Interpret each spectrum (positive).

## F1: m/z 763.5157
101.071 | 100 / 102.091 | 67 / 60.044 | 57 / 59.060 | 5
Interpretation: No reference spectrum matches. Formula: undetermined. Low-mass fragments fit 101.071 C4H9N2O+, 60.044 C2H6NO+, 59.060 C2H7N2+. Eluted at 8.7 min.

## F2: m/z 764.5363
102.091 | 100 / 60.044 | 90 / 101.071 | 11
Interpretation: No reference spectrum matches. Formula: undetermined. Low-mass fragments fit 101.071 C4H9N2O+, 60.044 C2H6NO+. Eluted at 8.7 min.

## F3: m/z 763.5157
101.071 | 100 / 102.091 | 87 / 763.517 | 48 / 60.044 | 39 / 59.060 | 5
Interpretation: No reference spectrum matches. Formula: undetermined. Low-mass fragments fit 101.071 C4H9N2O+, 60.044 C2H6NO+, 59.060 C2H7N2+. Eluted at 8.8 min.

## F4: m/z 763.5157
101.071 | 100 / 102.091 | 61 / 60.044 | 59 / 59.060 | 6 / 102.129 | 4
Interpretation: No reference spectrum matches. Formula: undetermined. Low-mass fragments fit 101.071 C4H9N2O+, 60.044 C2H6NO+, 59.060 C2H7N2+. Eluted at 8.8 min.

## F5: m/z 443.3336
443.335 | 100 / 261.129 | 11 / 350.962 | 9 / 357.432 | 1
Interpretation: Tentative composition C23H48NaO6+. (p = 0.61). Eluted at 8.8 min.
Possible structures for C23H48O6 [M+Na]+ (probability): 0.28 2-[2-[2-[2-(2-tridecoxyethoxy)ethoxy]ethoxy]ethoxy]ethanol, CCCCCCCCCCCCCOCCOCCOCCOCCOCCO; 0.72 not listed

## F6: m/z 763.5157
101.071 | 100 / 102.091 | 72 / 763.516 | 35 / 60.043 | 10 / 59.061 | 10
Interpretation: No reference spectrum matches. Formula: undetermined. Low-mass fragments fit 101.071 C4H9N2O+, 60.043 C2H6NO+, 59.061 C2H7N2+. Eluted at 8.8 min.

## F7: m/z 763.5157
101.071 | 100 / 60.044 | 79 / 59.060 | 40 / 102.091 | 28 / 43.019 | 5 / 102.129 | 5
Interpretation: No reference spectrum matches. Formula: undetermined. Low-mass fragments fit 101.071 C4H9N2O+, 60.044 C2H6NO+, 59.060 C2H7N2+. Eluted at 8.8 min.

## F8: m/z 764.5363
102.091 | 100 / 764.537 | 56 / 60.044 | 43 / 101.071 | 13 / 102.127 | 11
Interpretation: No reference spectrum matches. Formula: undetermined. Low-mass fragments fit 102.127 C6H16N+, 101.071 C4H9N2O+, 60.044 C2H6NO+. Eluted at 8.8 min.

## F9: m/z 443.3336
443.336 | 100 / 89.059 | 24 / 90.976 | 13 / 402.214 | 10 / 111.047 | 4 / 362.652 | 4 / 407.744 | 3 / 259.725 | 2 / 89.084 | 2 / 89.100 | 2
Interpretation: Tentative composition C23H48NaO6+. A better scan would help confirm this. Eluted at 8.9 min.

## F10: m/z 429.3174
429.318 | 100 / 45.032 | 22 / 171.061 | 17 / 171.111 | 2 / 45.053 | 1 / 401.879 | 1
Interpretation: Tentative composition C22H46NaO6+. A better scan would help confirm this. Eluted at 8.9 min.

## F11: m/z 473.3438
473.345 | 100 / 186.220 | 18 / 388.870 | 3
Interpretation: Tentative composition C24H50NaO7+. A better scan would help confirm this. Eluted at 9.0 min.

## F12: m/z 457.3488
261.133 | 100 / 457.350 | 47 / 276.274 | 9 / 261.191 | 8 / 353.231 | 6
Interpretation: Tentative composition C24H50NaO6+. A better scan would help confirm this. Eluted at 9.0 min.

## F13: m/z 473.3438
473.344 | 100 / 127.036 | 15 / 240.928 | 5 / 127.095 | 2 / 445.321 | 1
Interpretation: Tentatively Hexaethylene glycol monododecyl ether, CCCCCCCCCCCCOCCOCCOCCOCCOCCOCCO or a related isomer (C24H50O7, [M+Na]+). A better scan would help confirm this. (p = 0.60). Eluted at 9.0 min.
Possible structures for C24H50O7 [M+Na]+ (probability): 0.60 Hexaethylene glycol monododecyl ether, CCCCCCCCCCCCOCCOCCOCCOCCOCCOCCO; 0.40 not listed

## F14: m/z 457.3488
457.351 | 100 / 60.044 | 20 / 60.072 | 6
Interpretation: Tentative composition C24H50NaO6+. A better scan would help confirm this. Eluted at 9.0 min.

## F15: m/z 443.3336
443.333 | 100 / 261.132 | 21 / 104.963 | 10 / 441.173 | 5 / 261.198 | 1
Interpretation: The ion is C23H48NaO6+. A better scan would help confirm this. Eluted at 9.0 min.

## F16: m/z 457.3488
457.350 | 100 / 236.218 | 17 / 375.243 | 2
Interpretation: Tentative composition C24H50NaO6+. A better scan would help confirm this. Eluted at 9.1 min.

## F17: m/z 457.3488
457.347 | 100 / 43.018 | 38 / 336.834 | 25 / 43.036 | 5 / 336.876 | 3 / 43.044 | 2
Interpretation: Tentative composition C24H50NaO6+. A better scan would help confirm this. (p = 0.75). Eluted at 9.2 min.
Possible structures for C24H50O6 [M+Na]+ (probability): 0.16 CCCCCCCCCCCCCCOCCOCCOCCOCCOCCO; 0.84 not listed

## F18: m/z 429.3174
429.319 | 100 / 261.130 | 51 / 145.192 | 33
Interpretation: Tentative composition C22H46NaO6+. A better scan would help confirm this. (p = 0.85). Eluted at 9.2 min.

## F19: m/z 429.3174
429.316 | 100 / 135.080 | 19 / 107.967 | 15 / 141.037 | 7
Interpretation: Tentative composition C22H46NaO6+. A better scan would help confirm this. Eluted at 9.2 min.

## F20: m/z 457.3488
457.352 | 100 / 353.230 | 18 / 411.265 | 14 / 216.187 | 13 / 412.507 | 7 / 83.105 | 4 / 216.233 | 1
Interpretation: Tentative composition C24H50NaO6+. A better scan would help confirm this. Eluted at 9.3 min.

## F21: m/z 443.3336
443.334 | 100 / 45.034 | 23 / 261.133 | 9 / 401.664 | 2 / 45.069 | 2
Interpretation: Tentative composition C23H48NaO6+. A better scan would help confirm this. (p = 0.88). Eluted at 9.5 min.
Possible structures for C23H48O6 [M+Na]+ (probability): 0.19 CCCCCCCCC(CCCC)OCCOCCOCCOCCOCCO; 0.07 2-[2-[2-[2-(2-tridecoxyethoxy)ethoxy]ethoxy]ethoxy]ethanol, CCCCCCCCCCCCCOCCOCCOCCOCCOCCO; 0.06 CCCCCCCC(CCCCC)OCCOCCOCCOCCOCCO; 0.03 CC(C)CCCCCCCCCCOCCOCCOCCOCCOCCO; 0.03 CCCCCCCCCC(CCC)OCCOCCOCCOCCOCCO; 0.62 not listed

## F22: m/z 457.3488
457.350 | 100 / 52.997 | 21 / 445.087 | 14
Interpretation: Tentative composition C24H50NaO6+. A better scan would help confirm this. Eluted at 9.5 min.

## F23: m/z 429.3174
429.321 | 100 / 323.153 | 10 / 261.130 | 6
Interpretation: Tentative composition C22H46NaO6+. A better scan would help confirm this. Eluted at 9.5 min.

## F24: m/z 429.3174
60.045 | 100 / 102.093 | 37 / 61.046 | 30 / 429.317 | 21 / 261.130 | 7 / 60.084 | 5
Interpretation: Tentative composition C22H46NaO6+. A better scan would help confirm this. Some main peaks are unassigned, so the spectrum may be mixed. Eluted at 9.7 min.

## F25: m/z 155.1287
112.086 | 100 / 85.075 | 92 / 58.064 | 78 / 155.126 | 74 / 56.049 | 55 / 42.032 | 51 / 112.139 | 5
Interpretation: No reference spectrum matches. Formula candidates: C7H15N4+ (72% of fragment height). Top candidate: [M+H]+ of C7H14N4. Low-mass fragments fit 85.075 C4H9N2+, 58.064 C3H8N+, 56.049 C3H6N+. Eluted at 9.8 min.

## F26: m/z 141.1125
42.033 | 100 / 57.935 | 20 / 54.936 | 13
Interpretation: Tentatively Methenamine, C1N2CN3CN1CN(C2)C3 (C6H12N4, [M+H]+). A better scan would help confirm this. (p = 0.58). Eluted at 9.8 min.
Possible structures for C6H12N4 [M+H]+ (probability): 0.58 Methenamine, C1N2CN3CN1CN(C2)C3; 0.07 1,3,5-triazatricyclo[3.3.1.03,7]nonan-7-amine, NC12CN3CN(CN1C3)C2; 0.03 N,N-dimethyl-1-(2-methyl-1,2,4-triazol-3-yl)methanamine, CN(C)Cc1ncnn1C; 0.32 not listed

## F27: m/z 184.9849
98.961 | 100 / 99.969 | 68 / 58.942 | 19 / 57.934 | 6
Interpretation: Likely inorganic or metal-containing ion. (p = 0.80). Eluted at 9.8 min.

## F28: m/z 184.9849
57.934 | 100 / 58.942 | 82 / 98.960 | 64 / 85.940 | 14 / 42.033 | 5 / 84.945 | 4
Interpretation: Likely inorganic or metal-containing ion. (p = 0.80). Eluted at 9.8 min.

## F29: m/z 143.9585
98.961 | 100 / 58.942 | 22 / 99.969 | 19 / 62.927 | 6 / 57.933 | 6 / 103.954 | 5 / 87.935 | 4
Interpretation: Likely inorganic or metal-containing ion. (p = 0.80). Eluted at 9.8 min.

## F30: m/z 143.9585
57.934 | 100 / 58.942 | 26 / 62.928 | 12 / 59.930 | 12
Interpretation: Likely inorganic or metal-containing ion. (p = 0.80). Eluted at 9.8 min.

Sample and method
Sample origin: Thapsia garganica
Preparation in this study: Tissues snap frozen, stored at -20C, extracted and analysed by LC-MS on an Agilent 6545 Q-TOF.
Data set: Thapsia Chemical Defense
